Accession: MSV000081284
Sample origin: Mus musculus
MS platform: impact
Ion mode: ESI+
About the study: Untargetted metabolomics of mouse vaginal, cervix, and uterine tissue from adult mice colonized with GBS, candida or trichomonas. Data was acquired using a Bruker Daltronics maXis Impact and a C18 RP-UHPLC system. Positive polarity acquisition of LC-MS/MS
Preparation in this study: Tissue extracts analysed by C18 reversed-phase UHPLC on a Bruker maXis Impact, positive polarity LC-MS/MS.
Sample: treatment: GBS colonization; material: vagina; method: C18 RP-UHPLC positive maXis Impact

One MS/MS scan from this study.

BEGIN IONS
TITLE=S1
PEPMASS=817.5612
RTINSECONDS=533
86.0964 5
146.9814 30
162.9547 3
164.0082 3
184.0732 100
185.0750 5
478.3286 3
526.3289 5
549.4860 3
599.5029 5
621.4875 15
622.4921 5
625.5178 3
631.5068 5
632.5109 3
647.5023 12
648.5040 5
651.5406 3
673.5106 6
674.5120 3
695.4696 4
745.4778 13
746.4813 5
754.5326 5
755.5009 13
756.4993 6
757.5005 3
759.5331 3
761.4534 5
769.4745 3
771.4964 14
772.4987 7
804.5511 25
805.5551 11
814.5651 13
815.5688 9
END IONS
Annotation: Best ion formula, uncertain: C47H79NO8P+.
